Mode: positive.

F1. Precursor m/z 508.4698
226.2180:999[C14H28NO+] 254.2470:727[C16H32NO+] 244.2272:627[C14H30NO2+] 282.2795:475[C18H36NO+] 253.2647:135 255.2435:129 273.2683:122 271.2732:109 281.2901:107 272.2789:92 327.3092:92 82.9926:86 310.2978:81 177.1015:80
Identity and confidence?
Likely the lipid Cer 32:2;O2 (C32H61NO3, [M+H]+). Estimated probability 0.86. Retention 585 s.

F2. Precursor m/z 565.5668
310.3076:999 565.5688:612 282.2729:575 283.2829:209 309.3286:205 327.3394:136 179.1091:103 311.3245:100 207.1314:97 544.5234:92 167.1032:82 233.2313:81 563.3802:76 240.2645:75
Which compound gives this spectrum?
Ion formula probably C36H73N2O2+. Retention 581 s.

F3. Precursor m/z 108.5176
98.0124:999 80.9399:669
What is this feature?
Reads as inorganic or metal-containing ion. A better scan would help confirm this. Estimated probability 0.77. Retention 598 s.

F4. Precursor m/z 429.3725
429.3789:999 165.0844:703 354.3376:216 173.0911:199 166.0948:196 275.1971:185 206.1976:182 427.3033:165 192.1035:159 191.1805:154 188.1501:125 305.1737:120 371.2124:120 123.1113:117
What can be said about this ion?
Ion formula probably C29H49O2+. A better scan would help confirm this. Retention 586 s.

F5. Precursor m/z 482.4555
226.2143:999[C14H28NO+] 244.2260:621[C14H30NO2+] 254.2461:194[C16H32NO+] 282.2796:127[C18H36NO+] 227.2215:93 255.2485:92 283.2541:80 145.0886:68 482.4518:61[C30H60NO3+ precursor] 457.1643:55 203.1843:53 209.1444:46 311.3111:46 379.1241:43
Annotation?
Ion C30H60NO3+, likely [M+H]+ of C30H59NO3; structure open. A better scan would help confirm this. Estimated probability 0.89. Retention 583 s.

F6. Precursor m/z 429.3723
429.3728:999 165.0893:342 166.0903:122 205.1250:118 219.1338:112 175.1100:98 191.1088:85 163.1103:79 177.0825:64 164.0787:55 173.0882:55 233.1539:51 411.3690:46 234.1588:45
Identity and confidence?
Composition C29H49O2+; not identified further. Retention 584 s.

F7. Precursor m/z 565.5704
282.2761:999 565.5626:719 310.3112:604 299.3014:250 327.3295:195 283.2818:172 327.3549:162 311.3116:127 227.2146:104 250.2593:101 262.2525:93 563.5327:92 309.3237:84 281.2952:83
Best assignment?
Composition C36H73N2O2+; not identified further. A better scan would help confirm this. Much of the strong signal is not assigned to this ion. Retention 583 s.

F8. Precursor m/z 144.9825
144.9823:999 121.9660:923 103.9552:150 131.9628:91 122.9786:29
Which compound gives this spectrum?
Ion formula probably C5H2N2NaS+. A better scan would help confirm this. Much of the strong signal is not assigned to this ion. Retention 586 s.

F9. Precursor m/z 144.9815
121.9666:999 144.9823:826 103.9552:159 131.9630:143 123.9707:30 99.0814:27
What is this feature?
Reads as inorganic or metal-containing ion. Estimated probability 0.80. Retention 584 s.

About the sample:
Organism: Homo sapiens
Instrument: maXis
Preparation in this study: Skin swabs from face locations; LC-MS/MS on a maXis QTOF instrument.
Time: day 1, 24 hours after first use
Material: facial skin swab
Treatment: Colgate facial cleanser
Study: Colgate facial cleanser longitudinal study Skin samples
Tags: Facial cleanser, skin, temporal
Accession: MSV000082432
